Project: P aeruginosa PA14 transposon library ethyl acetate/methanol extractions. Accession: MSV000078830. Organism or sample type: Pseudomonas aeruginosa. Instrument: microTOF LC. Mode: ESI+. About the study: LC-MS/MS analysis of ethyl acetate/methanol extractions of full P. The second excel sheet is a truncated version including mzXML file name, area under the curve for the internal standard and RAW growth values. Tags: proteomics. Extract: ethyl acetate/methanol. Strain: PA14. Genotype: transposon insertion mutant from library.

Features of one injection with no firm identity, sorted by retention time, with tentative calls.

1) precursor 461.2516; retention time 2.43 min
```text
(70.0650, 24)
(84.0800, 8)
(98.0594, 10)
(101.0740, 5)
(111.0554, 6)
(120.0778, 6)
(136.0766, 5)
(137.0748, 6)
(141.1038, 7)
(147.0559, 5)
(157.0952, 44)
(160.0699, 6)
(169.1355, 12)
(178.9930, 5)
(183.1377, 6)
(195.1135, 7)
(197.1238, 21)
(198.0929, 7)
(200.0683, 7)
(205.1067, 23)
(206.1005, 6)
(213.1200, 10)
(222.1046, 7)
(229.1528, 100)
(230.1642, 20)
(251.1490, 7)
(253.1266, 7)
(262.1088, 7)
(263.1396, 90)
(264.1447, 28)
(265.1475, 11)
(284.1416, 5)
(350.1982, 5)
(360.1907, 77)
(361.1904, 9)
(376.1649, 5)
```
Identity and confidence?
By mass alone: 111.0554 C5H7N2O+, 84.0800 C5H10N+, 70.0650 C4H8N+. Possible markers: 70.0650 (proline immonium). Formula: undetermined. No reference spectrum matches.

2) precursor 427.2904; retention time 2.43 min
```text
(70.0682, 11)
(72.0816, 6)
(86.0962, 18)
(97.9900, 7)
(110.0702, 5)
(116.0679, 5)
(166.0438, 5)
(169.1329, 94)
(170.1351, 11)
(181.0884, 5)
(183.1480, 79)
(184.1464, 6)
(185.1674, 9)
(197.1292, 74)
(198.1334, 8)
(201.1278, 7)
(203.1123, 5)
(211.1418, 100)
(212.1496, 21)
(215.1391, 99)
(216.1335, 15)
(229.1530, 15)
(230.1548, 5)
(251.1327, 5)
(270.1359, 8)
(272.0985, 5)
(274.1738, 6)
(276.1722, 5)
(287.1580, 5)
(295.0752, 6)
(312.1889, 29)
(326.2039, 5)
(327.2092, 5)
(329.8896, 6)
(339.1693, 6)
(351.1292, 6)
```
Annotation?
By mass alone: 110.0702 C5H8N3+, 86.0962 C5H12N+. Possible markers: 86.0962 (leucine or isoleucine immonium). Formula: undetermined. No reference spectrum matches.

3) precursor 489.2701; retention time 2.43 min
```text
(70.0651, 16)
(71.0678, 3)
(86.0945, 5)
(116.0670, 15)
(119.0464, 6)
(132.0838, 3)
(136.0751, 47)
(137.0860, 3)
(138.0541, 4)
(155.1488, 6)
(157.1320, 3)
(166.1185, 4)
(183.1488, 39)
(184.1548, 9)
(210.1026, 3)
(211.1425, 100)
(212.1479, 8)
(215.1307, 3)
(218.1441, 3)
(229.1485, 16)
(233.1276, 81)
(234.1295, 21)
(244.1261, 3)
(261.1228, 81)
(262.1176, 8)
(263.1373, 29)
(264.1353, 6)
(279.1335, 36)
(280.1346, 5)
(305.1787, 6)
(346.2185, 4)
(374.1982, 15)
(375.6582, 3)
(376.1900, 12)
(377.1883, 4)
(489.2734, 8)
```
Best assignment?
[M+H]+ of C25H36N4O6; a weak lead is CC(C)CC(N)C(=O)N1CCCC1C(=O)NC(Cc1ccc(O)cc1)C(=O)N1CCCC1C(=O)O or something close to it. Class: Polypeptides. (p = 0.52).
Peak assignments: 489.2734 C25H37N4O6+ (precursor) | 376.1900 C24H26NO3+ | 374.1982 C24H26N2O2+• | 279.1335 C14H19N2O4+ | 263.1373 C14H19N2O3+ | 262.1176 C13H16N3O3+ | 261.1228 C14H17N2O3+ | 233.1276 C13H17N2O2+ | 211.1425 C11H19N2O2+ | 183.1488 C10H19N2O+ | 136.0751 C8H10NO+ | 70.0651 C4H8N+
Chance of each structure for C25H36N4O6 [M+H]+: CC(C)CC(N)C(=O)N1CCCC1C(=O)NC(Cc1ccc(O)cc1)C(=O)N1CCCC1C(=O)O: 0.34 | CCC(C)C(N)C(=O)N1CCCC1C(=O)NC(Cc1ccc(O)cc1)C(=O)N1CCCC1C(=O)O (in silico): 0.06 | something else: 0.60

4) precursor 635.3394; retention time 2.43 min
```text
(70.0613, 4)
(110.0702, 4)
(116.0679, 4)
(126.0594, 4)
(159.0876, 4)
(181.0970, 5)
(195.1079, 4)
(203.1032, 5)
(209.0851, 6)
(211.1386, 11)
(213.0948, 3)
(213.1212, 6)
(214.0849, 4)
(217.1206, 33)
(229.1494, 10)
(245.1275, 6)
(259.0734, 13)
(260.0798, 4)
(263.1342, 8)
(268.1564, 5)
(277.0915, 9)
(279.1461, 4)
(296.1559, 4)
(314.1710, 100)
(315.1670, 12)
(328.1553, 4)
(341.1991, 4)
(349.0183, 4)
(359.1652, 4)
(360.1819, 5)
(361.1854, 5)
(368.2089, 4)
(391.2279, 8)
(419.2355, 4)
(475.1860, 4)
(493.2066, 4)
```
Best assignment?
Tentative composition C30H47N6O9+. A better scan would help confirm this. (p = 0.67).
Peak assignments: 359.1652 C13H23N6O6+ | 328.1553 C20H18N5+ | 314.1710 C14H24N3O5+ | 263.1342 C9H19N4O5+ | 245.1275 C14H17N2O2+ | 217.1206 C14H17O2+ | 211.1386 C6H19N4O4+ | 181.0970 C9H13N2O2+ | 159.0876 C5H11N4O2+

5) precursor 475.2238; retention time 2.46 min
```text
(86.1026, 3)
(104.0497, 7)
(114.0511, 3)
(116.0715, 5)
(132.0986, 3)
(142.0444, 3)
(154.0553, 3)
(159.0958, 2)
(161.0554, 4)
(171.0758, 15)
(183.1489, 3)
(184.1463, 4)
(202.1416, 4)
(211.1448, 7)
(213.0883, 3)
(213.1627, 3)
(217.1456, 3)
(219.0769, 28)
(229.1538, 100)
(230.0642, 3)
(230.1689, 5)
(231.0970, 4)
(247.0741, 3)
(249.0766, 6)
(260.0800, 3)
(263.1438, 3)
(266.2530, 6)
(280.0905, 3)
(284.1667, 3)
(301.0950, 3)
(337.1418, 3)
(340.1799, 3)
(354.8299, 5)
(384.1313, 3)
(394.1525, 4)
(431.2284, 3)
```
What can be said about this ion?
Likely formula C20H34N4O7S ([M+H]+, ion C20H35N4O7S+). A better scan would help confirm this. (p = 0.90).
Peak assignments: 249.0766 C14H9N4O+ | 229.1538 C11H21N2O3+ | 219.0769 C11H11N2O3+ | 171.0758 C7H11N2O3+ | 161.0554 C5H9N2O4+ | 104.0497 C7H6N+

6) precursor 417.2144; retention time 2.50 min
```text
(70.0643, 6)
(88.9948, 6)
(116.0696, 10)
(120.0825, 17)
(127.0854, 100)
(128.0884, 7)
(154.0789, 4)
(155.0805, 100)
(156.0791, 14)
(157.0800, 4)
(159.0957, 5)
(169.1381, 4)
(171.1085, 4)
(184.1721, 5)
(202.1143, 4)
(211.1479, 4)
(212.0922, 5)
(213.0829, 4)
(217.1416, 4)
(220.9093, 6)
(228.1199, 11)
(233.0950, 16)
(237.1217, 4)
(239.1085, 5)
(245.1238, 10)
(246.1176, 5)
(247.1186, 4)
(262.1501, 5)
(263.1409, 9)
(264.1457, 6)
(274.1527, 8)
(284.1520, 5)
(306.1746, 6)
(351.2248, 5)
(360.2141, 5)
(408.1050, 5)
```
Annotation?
Tentative composition C21H29N4O5+. A better scan would help confirm this. (p = 0.77).
Peak assignments: 274.1527 C15H20N3O2+ | 247.1186 C12H15N4O2+ | 245.1238 C9H17N4O4+ | 237.1217 C12H17N2O3+ | 228.1199 C9H16N4O3+• | 212.0922 C10H14NO4+ | 211.1479 C16H19+ | 155.0805 C7H11N2O2+ | 127.0854 C6H11N2O+ | 116.0696 C5H10NO2+ | 70.0643 C4H8N+
Chance of each structure for C21H28N4O5 [M+H]+: NC(Cc1ccccc1)C(=O)N1CCCC1C(=O)NCC(=O)N1CCCC1C(=O)O: 0.23 | NCC(=O)N1CCCC1C(=O)NC(Cc1ccccc1)C(=O)N1CCCC1C(=O)O (in silico): 0.05 | something else: 0.72

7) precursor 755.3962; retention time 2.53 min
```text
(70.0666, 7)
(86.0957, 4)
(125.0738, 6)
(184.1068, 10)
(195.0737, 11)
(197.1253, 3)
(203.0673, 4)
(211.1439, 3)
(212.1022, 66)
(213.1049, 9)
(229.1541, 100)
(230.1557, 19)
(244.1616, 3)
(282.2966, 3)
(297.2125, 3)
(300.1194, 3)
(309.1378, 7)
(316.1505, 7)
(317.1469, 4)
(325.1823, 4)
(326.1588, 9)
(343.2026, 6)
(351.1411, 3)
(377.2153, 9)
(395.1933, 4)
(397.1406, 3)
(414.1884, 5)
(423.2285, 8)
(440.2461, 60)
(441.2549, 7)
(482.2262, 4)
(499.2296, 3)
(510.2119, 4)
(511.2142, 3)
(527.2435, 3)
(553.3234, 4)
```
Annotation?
Likely formula C33H54N8O12 ([M+H]+, ion C33H55N8O12+). (p = 0.84).
Peak assignments: 325.1823 C10H25N6O6+ | 229.1541 C11H21N2O3+ | 212.1022 C9H14N3O3+ | 184.1068 C8H14N3O2+

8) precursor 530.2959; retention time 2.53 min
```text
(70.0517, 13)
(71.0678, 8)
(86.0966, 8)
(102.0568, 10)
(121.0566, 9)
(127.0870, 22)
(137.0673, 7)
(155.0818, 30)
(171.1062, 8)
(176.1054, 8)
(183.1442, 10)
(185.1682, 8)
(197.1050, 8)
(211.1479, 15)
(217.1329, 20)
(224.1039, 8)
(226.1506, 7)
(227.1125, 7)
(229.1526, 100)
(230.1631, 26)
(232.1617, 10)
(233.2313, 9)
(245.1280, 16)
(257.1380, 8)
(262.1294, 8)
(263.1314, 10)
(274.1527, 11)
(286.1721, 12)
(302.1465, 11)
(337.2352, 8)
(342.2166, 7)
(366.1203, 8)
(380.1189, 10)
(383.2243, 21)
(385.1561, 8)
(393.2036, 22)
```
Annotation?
By mass alone: 127.0870 C6H11N2O+, 86.0966 C5H12N+. Formula: undetermined. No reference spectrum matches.

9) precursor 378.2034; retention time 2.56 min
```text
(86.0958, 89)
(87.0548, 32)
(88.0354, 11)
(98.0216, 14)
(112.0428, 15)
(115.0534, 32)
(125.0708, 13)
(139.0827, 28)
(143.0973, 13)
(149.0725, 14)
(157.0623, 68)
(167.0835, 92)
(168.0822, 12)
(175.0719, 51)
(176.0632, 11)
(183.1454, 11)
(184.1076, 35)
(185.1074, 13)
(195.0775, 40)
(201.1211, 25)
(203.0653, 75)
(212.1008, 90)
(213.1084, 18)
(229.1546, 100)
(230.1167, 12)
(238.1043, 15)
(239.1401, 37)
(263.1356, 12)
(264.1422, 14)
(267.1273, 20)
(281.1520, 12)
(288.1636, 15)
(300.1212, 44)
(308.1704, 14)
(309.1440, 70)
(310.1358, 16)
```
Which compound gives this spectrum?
Precursor loses C5H8 to 310.1358. By mass alone: 125.0708 C6H9N2O+, 115.0534 C9H7+, 87.0548 C3H7N2O+, 86.0958 C5H12N+. Possible markers: 86.0958 (leucine or isoleucine immonium). Formula: undetermined. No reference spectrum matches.

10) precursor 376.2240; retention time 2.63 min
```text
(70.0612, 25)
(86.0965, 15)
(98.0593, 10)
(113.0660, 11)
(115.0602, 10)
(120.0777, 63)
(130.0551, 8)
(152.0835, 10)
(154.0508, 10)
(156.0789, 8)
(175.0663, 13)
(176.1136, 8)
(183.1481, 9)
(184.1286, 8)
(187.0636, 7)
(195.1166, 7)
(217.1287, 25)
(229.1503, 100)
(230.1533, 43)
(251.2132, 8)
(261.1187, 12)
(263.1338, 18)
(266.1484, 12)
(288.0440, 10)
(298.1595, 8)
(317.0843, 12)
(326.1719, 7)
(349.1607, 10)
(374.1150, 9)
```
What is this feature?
Tentative composition C20H30N3O4+. Much of the strong signal is not assigned to this ion.

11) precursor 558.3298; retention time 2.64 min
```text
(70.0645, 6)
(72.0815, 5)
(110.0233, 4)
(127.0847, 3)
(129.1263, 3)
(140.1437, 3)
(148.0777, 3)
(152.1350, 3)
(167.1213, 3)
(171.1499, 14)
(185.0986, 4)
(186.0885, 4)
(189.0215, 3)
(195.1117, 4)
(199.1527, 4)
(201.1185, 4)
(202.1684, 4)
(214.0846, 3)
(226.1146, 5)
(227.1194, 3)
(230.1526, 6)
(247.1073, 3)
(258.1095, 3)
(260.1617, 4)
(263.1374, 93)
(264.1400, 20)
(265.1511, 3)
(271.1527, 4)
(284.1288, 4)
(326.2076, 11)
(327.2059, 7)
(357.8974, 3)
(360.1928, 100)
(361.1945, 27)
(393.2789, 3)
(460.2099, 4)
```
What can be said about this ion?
Likely CC(C)C(N)C(=O)NC(C(=O)N1CCCC1C(=O)N1CCCC1C(=O)NC(Cc1ccccc1)C(=O)O)C(C)C or a close isomer (C29H43N5O6, [M+H]+). (p = 0.75).
Peak assignments: 327.2059 C20H27N2O2+ | 263.1374 C14H19N2O3+ | 230.1526 C15H20NO+ | 226.1146 C5H16N5O5+ | 195.1117 C10H15N2O2+ | 110.0233 C5H4NO2+ | 72.0815 C4H10N+ | 70.0645 C4H8N+
Chance of each structure for C29H43N5O6 [M+H]+: CC(C)C(N)C(=O)NC(C(=O)N1CCCC1C(=O)N1CCCC1C(=O)NC(Cc1ccccc1)C(=O)O)C(C)C: 0.75 | something else: 0.25

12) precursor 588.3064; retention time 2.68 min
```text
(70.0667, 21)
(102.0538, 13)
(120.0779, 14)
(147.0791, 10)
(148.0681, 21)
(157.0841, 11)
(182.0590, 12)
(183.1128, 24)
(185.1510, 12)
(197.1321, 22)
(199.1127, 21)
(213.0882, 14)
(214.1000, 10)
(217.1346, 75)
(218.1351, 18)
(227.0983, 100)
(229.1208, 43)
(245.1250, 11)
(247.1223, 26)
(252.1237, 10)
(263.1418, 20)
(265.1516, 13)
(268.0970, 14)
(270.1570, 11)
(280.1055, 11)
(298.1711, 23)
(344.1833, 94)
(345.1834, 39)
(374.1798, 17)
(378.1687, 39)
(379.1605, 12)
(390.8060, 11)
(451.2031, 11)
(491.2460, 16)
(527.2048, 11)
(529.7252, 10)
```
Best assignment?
Tentative composition C29H42N5O8+. (p = 0.65).
Peak assignments: 491.2460 C24H35N4O7+ (loss of C5H7NO) | 451.2031 C20H29N5O7+• | 379.1605 C17H23N4O6+ | 378.1687 C23H24NO4+ | 345.1834 C24H25O2+ | 298.1711 C9H24N5O6+ | 280.1055 C16H14N3O2+ | 270.1570 C13H22N2O4+• | 268.0970 C16H14NO3+ | 263.1418 C19H19O+ | 247.1223 C17H15N2+ | 229.1208 C15H17O2+ | 227.0983 C5H15N4O6+ | 213.0882 C12H11N3O+• | 197.1321 C15H17+ | 183.1128 C9H15N2O2+ | 182.0590 C12H8NO+ | 147.0791 C10H11O+ | 102.0538 C4H8NO2+
Chance of each structure for C29H41N5O8 [M+H]+: CC(C)C(NC(=O)C(CCC(=O)O)NC(=O)C1CCCN1C(=O)C1CCCN1C(=O)C(N)Cc1ccccc1)C(=O)O (in silico): 0.13 | something else: 0.87

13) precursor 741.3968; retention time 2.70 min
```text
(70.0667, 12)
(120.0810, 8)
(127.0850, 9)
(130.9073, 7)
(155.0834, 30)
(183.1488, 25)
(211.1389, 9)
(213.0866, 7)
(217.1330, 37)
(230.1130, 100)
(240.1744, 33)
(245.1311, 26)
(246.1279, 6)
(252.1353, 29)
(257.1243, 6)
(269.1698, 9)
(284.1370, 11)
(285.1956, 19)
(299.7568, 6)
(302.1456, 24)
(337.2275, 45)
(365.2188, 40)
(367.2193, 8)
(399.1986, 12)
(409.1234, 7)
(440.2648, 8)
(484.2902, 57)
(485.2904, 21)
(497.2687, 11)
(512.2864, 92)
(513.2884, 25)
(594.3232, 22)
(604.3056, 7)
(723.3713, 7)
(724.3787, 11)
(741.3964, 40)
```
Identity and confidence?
[M+H]+ of C36H52N8O9; a weak lead is CCC(C)C(NC(=O)C1CCCN1C(=O)CNC(=O)C1CCCN1C(=O)C(N)Cc1ccccc1)C(=O)N1CCCC1C(=O)NC(CC(N)=O)C(=O)O or something close to it. (p = 0.52).
Peak assignments: 741.3964 C36H53N8O9+ (precursor) | 604.3056 C28H42N7O8+ | 302.1456 C11H20N5O5+ | 285.1956 C18H25N2O+ | 246.1279 C18H16N+ | 240.1744 C17H22N+ | 217.1330 C13H17N2O+ | 211.1389 C6H19N4O4+ | 183.1488 C10H19N2O+ | 120.0810 C8H10N+
Chance of each structure for C36H52N8O9 [M+H]+: CCC(C)C(NC(=O)C1CCCN1C(=O)CNC(=O)C1CCCN1C(=O)C(N)Cc1ccccc1)C(=O)N1CCCC1C(=O)NC(CC(N)=O)C(=O)O: 0.52 | CC(C)CC(NC(=O)C1CCCN1C(=O)CNC(=O)C1CCCN1C(=O)C(N)Cc1ccccc1)C(=O)N1CCCC1C(=O)NC(CC(N)=O)C(=O)O (in silico): 0.03 | something else: 0.45

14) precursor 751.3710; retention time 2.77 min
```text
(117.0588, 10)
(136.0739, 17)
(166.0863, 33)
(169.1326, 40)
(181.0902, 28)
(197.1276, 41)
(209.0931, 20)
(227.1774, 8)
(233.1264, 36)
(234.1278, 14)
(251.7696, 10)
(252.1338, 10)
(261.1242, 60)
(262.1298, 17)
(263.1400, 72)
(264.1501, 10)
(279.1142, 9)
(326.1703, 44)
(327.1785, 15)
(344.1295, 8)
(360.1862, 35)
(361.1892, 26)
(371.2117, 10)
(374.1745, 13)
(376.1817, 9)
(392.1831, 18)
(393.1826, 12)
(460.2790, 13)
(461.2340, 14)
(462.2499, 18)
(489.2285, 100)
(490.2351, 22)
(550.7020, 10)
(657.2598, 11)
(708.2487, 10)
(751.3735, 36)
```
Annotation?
[M+H]+ of C38H50N6O10; a weak lead is CC(C)C(NC(=O)C1CCCN1C(=O)C(N)Cc1ccc(O)cc1)C(=O)NC(CCC(=O)O)C(=O)N1CCCC1C(=O)NC(Cc1ccccc1)C(=O)O or something close to it. (p = 0.51).
Peak assignments: 490.2351 C21H36N3O10+ | 460.2790 C25H38N3O5+ | 392.1831 C24H26NO4+ | 361.1892 C23H25N2O2+ | 344.1295 C10H22N3O10+ | 326.1703 C15H24N3O5+ | 279.1142 C22H15+ | 263.1400 C17H17N3+• | 261.1242 C17H15N3+• | 252.1338 C12H18N3O3+ | 227.1774 C17H23+ | 209.0931 C13H11N3+• | 197.1276 C10H17N2O2+ | 169.1326 C9H17N2O+ | 166.0863 C9H12NO2+ | 136.0739 C6H8N4+•
Chance of each structure for C38H50N6O10 [M+H]+: CC(C)C(NC(=O)C1CCCN1C(=O)C(N)Cc1ccc(O)cc1)C(=O)NC(CCC(=O)O)C(=O)N1CCCC1C(=O)NC(Cc1ccccc1)C(=O)O: 0.51 | CC(C)C(NC(=O)C(N)Cc1ccc(O)cc1)C(=O)N1CCCC1C(=O)NC(CCC(=O)O)C(=O)N1CCCC1C(=O)NC(Cc1ccccc1)C(=O)O: 0.11 | something else: 0.38

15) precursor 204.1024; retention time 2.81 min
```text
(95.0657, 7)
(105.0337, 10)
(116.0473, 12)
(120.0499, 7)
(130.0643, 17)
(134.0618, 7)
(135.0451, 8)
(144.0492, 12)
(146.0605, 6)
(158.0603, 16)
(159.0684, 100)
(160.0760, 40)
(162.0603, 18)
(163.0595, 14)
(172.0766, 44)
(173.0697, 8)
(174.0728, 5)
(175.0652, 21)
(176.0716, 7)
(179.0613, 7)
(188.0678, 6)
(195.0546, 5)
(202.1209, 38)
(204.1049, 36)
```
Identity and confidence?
Composition C12H14NO2+; not identified further. A better scan would help confirm this.
